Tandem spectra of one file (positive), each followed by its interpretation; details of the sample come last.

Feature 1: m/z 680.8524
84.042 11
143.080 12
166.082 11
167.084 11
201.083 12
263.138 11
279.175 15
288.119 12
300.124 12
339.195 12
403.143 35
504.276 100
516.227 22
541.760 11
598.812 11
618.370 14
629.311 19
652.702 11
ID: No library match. No confident formula. Low-mass fragments fit 143.080 C6H11N2O2+. RT 4.6 min.

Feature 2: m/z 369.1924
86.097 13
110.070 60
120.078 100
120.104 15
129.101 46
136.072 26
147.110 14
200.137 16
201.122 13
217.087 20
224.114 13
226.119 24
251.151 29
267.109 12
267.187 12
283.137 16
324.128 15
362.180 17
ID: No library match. No confident formula. Low-mass fragments fit 110.070 C5H8N3+, 86.097 C5H12N+. Commonly read as 110.070 (histidine immonium), though other structures fit. RT 3.2 min.

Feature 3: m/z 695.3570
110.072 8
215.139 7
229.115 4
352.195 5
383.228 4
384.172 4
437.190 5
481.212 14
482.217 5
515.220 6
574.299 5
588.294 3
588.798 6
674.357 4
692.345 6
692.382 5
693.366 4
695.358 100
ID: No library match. No confident formula. RT 3.1 min.

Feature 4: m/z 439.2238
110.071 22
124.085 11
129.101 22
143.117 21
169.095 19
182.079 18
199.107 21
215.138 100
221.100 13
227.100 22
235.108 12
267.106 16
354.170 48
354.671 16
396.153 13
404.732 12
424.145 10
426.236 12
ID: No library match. No confident formula. RT 0.8 min.

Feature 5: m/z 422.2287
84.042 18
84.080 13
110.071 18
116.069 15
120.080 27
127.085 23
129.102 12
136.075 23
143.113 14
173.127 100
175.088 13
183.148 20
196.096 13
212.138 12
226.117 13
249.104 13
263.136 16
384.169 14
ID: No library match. No confident formula. Low-mass fragments fit 136.075 C8H10NO+, 129.102 C6H13N2O+, 120.080 C8H10N+, 116.069 C5H10NO2+, 84.080 C5H10N+. Commonly read as 136.075 (tyrosine immonium), 120.080 (phenylalanine immonium), though other structures fit. RT 3.5 min.

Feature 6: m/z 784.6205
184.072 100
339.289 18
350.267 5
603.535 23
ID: Best ion formula, uncertain: C45H87NO7P+. RT 7.5 min.
Peaks:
  350.267 = C21H36NO3+
  603.535 = C42H69NO+•

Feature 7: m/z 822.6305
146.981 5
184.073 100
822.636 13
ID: Best ion formula, uncertain: C48H89NO7P+. A better scan would help confirm this. RT 10.1 min.

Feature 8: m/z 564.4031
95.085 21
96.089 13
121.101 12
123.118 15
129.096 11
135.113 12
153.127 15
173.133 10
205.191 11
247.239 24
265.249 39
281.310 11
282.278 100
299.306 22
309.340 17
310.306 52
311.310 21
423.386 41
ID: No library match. No confident formula. Low-mass fragments fit 153.127 C10H17O+, 121.101 C9H13+, 95.085 C7H11+. RT 9.0 min.

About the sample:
Source: Homo sapiens
Acquired on: maXis
Material: sputum
Extract: ethyl acetate and methanol
Method: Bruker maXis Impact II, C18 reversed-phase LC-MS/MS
Clinical group: cystic fibrosis
Study: Longitudinal CF Sputum Samples
Tags: Cystic Fibrosis
